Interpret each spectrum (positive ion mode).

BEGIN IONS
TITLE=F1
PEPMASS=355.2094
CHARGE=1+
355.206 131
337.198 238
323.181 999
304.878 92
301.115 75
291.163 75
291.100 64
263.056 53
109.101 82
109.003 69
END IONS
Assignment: Precursor loses H2O to 337.198, CH4O to 323.181. Tentative formulas, best first: C14H31N2O8+ 0.19. Retention time: 14.2 min.

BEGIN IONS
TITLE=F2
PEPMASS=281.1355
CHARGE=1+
249.143 154
135.081 999 C9H11O+
119.084 200 C9H11+
111.043 154 C6H7O2+
107.085 351 C8H11+
91.052 160 C7H7+
83.050 247 C5H7O+
69.033 234 C4H5O+
57.034 449 C3H5O+
55.017 133 C3H3O+
END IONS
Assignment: Tentative composition C15H21O5+. This scan alone may not settle the call. (p = 0.80). Retention time: 14.4 min.
Structure candidates for C15H22O6 [M+H-H2O]+, most likely first: Cc1ccc(C2OC(CO)C(O)C(C(O)CO)O2)cc1C, p=13%; Cc1ccc(C2OCC(O)C(C(O)C(O)CO)O2)cc1C, p=5%; other, p=82%

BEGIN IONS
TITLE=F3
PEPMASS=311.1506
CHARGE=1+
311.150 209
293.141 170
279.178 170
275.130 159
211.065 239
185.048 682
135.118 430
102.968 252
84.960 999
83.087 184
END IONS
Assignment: Precursor loses C6H8O6 to 135.118. Retention time: 14.7 min.

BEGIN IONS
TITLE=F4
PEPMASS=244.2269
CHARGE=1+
153.129 251
135.116 596
125.095 442 C8H13O+
109.103 547
107.090 215
95.086 999 C7H11+
91.055 195 C7H7+
69.069 360 C5H9+
57.070 265 C4H9+
55.055 169 C4H7+
END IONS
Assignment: C14H30NO2+; most likely C14H26O2 as [M+NH4]+. No structure assigned. (p = 0.77). Retention time: 14.7 min.

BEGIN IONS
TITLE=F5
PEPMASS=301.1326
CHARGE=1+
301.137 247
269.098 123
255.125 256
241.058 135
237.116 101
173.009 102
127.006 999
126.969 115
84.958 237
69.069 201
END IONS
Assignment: Precursor loses CH2O2 to 255.125, CH2O2 + H2O to 237.116. Retention time: 14.3 min.

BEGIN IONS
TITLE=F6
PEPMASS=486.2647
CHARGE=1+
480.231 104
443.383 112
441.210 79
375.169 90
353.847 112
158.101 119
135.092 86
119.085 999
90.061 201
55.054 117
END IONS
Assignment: No confident match or formula. Retention time: 14.4 min.

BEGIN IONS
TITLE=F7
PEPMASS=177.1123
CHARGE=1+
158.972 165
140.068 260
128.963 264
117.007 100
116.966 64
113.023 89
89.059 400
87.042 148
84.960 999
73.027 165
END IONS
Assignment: Composition C8H17O4+; not identified further. This scan alone may not settle the call. Much of the strong signal is not assigned to this ion. Retention time: 14.7 min.

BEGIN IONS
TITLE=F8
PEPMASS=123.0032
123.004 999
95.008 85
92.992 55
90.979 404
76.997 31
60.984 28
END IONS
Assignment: Reads as inorganic or metal-containing ion. This scan alone may not settle the call. (p = 0.74). Retention time: 14.0 min.

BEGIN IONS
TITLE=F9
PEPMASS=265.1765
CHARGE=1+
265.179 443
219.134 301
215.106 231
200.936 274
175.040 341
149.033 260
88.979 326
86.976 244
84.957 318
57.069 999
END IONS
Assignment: Precursor loses C2H6O to 219.134. Retention time: 14.3 min.

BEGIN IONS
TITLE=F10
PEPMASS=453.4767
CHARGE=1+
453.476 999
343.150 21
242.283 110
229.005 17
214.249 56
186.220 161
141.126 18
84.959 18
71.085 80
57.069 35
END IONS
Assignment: Tentative formulas, best first: C29H61N2O+ 0.19. Retention time: 14.6 min.

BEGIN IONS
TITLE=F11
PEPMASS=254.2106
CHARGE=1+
221.944 202
217.091 268
216.941 209
166.934 201
148.927 179
137.096 201 C9H13O+
135.080 181 C9H11O+
97.099 167 C7H13+
95.085 999 C7H11+
80.947 183
END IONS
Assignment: Tentative composition C15H28NO2+. This scan alone may not settle the call. (p = 0.73). Retention time: 14.6 min.

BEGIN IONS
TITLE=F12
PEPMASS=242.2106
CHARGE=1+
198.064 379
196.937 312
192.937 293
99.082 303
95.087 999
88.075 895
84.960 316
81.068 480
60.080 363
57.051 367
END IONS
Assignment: Tentative composition C14H28NO2+. Retention time: 14.2 min.

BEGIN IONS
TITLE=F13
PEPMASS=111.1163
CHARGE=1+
108.960 92
83.064 36
79.039 227
78.983 120
78.920 31
77.036 47
72.976 197
69.069 999 C5H9+
66.984 202
55.054 537 C4H7+
END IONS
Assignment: Tentative composition C8H15+. May be an in-source fragment. (p = 0.87). Retention time: 14.4 min.

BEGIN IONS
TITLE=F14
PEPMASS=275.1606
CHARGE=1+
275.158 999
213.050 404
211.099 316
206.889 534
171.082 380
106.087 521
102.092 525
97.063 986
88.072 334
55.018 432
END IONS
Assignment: Unassigned. Retention time: 14.3 min.

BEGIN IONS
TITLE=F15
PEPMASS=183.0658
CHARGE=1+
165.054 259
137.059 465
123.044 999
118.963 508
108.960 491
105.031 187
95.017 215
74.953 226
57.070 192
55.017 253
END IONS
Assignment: Precursor loses H2O to 165.054, CH2O2 to 137.059, C2H4O2 to 123.044. Retention time: 13.9 min.

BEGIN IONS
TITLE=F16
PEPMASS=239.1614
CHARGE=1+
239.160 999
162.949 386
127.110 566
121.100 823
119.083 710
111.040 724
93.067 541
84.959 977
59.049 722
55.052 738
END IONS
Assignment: Tentative composition C12H24NaO3+. This ion alone may not settle the call. Retention time: 14.3 min.

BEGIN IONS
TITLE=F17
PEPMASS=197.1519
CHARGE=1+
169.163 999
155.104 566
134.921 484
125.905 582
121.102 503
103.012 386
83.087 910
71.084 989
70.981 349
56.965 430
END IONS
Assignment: Tentative composition C12H21O2+. This scan alone may not settle the call. Much of the strong signal is not assigned to this ion. Retention time: 14.2 min.

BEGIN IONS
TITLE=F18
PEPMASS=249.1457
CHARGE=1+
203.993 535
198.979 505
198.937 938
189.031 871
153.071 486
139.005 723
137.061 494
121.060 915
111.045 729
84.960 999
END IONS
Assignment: Composition C13H22NaO3+; not identified further. This ion alone may not settle the call. Much of the strong signal is not assigned to this ion. Retention time: 14.0 min.

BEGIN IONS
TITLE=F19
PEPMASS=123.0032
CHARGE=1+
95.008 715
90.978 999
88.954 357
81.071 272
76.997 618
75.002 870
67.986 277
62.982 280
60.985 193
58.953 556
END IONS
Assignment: Reads as inorganic or metal-containing ion. This scan alone may not settle the call. (p = 0.74). Retention time: 14.5 min.

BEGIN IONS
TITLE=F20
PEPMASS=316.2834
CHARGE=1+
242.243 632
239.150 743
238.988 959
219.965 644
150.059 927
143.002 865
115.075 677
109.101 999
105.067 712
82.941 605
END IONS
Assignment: No confident match or formula. Retention time: 14.3 min.

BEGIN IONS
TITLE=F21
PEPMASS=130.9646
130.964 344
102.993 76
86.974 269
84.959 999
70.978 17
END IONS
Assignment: Reads as inorganic or metal-containing ion. This scan alone may not settle the call. (p = 0.76). Retention time: 14.0 min.

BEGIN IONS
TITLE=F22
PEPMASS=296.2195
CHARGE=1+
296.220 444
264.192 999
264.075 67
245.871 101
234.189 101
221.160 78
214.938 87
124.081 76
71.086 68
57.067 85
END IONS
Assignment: Precursor loses CH4O to 264.192. Retention time: 14.1 min.

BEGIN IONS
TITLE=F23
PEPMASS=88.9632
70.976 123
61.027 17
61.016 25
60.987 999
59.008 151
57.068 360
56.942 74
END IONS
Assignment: Reads as inorganic or metal-containing ion. (p = 0.80). Retention time: 14.6 min.

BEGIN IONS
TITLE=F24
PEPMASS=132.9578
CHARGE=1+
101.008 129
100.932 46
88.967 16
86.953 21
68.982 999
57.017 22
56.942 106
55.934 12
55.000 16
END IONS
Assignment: Reads as inorganic or metal-containing ion. (p = 0.80). Retention time: 14.5 min.

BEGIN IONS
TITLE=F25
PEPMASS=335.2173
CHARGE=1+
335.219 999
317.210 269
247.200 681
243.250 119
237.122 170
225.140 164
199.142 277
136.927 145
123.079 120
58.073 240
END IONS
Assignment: Tentative composition C18H32NaO4+. This scan alone may not settle the call. Retention time: 14.2 min.

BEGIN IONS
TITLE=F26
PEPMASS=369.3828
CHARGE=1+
369.383 999 C23H49N2O+ precursor
333.238 23
305.140 29
291.127 24
291.051 46
214.251 173 C14H32N+
130.158 198 C8H20N+
109.097 23
71.085 28 C5H11+
57.068 42 C4H9+
END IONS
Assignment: Tentative composition C23H49N2O+. This scan alone may not settle the call. (p = 0.81). Retention time: 14.4 min.

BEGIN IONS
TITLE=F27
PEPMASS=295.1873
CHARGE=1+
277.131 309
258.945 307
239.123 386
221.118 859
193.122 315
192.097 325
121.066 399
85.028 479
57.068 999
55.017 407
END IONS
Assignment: Composition C17H27O4+; not identified further. This scan alone may not settle the call. Retention time: 14.1 min.

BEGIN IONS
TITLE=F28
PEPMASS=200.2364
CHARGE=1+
200.235 999 C13H30N+ precursor
157.925 56
155.945 30
150.994 81
149.937 25
136.927 73
84.960 141
71.085 272 C5H11+
57.070 372 C4H9+
55.059 31
END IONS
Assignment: Composition C13H30N+; not identified further. This scan alone may not settle the call. (p = 0.95). Retention time: 14.0 min.

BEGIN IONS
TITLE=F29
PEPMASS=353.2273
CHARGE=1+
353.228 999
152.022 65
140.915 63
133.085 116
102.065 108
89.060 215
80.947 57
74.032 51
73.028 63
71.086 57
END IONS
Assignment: No annotation. Retention time: 14.7 min.

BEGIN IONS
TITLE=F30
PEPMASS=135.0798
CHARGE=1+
116.932 129
107.084 999 C8H11+
105.070 256 C8H9+
92.060 159
91.055 430 C7H7+
79.053 253 C6H7+
72.988 179
70.979 745
59.014 122
58.941 182
END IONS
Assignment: C9H11O+; most likely C9H10O as [M+H]+. No structure assigned. (p = 0.77). Retention time: 14.4 min.

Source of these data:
Organism or sample type: Mus musculus
Acquired on: 6545 Q-TOF LC/MS
Preparation in this study: BALF extracted with chloroform-methanol-water (1:3:1); LC-MS/MS on Agilent 6545 Q-TOF, Poroshell 120 SB-C18 column (2.1x100 mm, 2.7 um), positive mode.
Extract: chloroform-methanol-water (1:3:1)
Health: ARDS model
Latitude and longitude as deposited: 40.00 N, 83.02 W
Treatment: LPS ARDS plus IL10 engineered EVs
Material: bronchoalveolar lavage fluid
Project: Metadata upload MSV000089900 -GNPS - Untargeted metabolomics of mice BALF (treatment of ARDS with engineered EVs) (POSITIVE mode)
